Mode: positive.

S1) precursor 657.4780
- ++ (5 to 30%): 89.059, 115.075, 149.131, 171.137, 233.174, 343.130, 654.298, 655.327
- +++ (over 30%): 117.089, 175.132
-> Ion formula C33H69O12+; adduct and structure open. Eluted at 243 s.

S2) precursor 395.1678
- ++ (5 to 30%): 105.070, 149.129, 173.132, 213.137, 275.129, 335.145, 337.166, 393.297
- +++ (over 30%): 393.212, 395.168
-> Neutral losses: C2H4O2 to 335.145. Fragments with one fitting formula: 173.132 C13H17+. Eluted at 215 s.

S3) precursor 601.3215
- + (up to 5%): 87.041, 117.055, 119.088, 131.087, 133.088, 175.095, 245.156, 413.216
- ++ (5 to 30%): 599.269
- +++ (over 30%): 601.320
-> Fragments with one fitting formula: 117.055 C5H9O3+. Eluted at 215 s.

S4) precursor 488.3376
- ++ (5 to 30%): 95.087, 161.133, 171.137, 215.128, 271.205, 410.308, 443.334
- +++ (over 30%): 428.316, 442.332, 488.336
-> Ion formula probably C29H46NO5+. Eluted at 214 s.
Annotated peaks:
  171.137 C10H19O2+
  215.128 C14H17NO+•
  271.205 C19H27O+
  442.332 C28H44NO3+
  488.336 C29H46NO5+ (precursor)

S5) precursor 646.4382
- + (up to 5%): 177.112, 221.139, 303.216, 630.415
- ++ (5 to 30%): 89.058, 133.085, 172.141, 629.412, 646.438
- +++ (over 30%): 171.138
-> Likely CCCCCCCC(=O)OCCOCCOCCOCCOCCOCCOCCOCCOCCOCCOCCO (C30H60O13, [M+NH4]+). Eluted at 230 s.
Structure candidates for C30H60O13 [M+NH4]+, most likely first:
  73% CCCCCCCC(=O)OCCOCCOCCOCCOCCOCCOCCOCCOCCOCCOCCO
  7% CCCCC(CC)C(=O)OCCOCCOCCOCCOCCOCCOCCOCCOCCOCCOCCO
  20% other
Annotated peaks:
  89.058 C4H9O2+
  133.085 C6H13O3+
  171.138 C10H19O2+
  646.438 C30H64NO13+ (precursor)

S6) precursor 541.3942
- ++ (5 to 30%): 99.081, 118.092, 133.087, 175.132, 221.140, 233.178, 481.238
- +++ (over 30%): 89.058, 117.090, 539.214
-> Likely PPG (9), CC(O)COC(C)COC(C)COC(C)COC(C)COC(C)COC(C)COC(C)COC(C)CO (C27H56O10, [M+H]+). Eluted at 213 s.

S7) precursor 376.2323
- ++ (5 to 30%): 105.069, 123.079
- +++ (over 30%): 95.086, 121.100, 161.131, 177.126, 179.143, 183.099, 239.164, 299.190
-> Ion formula probably C18H34NO7+. Eluted at 212 s.

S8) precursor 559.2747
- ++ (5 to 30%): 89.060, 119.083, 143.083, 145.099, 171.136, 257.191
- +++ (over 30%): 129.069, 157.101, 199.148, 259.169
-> Fragments with one fitting formula: 157.101 C12H13+, 129.069 C10H9+, 89.060 C4H9O2+. Eluted at 242 s.

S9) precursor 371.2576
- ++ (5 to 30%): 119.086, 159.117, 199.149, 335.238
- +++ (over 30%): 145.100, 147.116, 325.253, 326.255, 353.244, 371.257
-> Ion formula C24H35O3+; adduct and structure open. This scan alone may not settle the call. Eluted at 238 s.

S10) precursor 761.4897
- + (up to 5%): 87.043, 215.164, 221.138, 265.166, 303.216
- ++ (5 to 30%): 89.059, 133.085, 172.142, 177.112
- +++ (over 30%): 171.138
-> Tentatively CCCCCCCC(=O)OCCOCCOCCOCCOCCOCCOCCOCCOCCOCCOCCOCCOCCOCCO (C36H72O16, [M+H]+). Eluted at 234 s.
Structure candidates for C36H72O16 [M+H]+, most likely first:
  70% CCCCCCCC(=O)OCCOCCOCCOCCOCCOCCOCCOCCOCCOCCOCCOCCOCCOCCO
  6% CCCCC(CC)C(=O)OCCOCCOCCOCCOCCOCCOCCOCCOCCOCCOCCOCCOCCOCCO
  24% other
Annotated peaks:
  89.059 C4H9O2+
  133.085 C6H13O3+
  171.138 C10H19O2+
  177.112 C8H17O4+

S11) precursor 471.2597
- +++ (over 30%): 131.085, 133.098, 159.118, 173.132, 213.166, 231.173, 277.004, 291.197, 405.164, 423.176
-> Ion formula probably C24H39O9+. Much of the strong signal is not assigned to this ion. Eluted at 241 s.

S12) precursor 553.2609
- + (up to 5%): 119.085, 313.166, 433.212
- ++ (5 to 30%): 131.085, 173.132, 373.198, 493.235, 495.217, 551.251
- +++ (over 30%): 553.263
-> Fragments with one fitting formula: 173.132 C13H17+, 131.085 C10H11+, 119.085 C9H11+. Eluted at 235 s.

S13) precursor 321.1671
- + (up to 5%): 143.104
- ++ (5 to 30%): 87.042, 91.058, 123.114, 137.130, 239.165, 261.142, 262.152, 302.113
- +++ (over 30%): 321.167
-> Ion formula probably C16H26NaO5+. Eluted at 217 s.

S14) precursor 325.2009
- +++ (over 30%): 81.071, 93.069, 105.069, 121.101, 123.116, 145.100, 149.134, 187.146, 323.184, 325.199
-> Ion formula probably C18H29O5+. Eluted at 242 s.

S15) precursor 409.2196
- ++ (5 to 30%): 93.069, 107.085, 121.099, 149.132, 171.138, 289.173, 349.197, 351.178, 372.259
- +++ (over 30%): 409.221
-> Candidate ion formulas, none certain: C20H34NaO7+ (70% of fragment height). Neutral losses: C2H4O2 to 349.197. Fragments with one fitting formula: 149.132 C11H17+, 107.085 C8H11+, 93.069 C7H9+. Eluted at 238 s.

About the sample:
Species: Homo sapiens
MS platform: maXis
Treatment: diet with more than 30 types of plants
Method: maXis QTOF LC-MS
Dataset: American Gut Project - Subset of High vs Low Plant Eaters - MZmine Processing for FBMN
Keywords: Metabolomics, Feature Based Molecular Networking
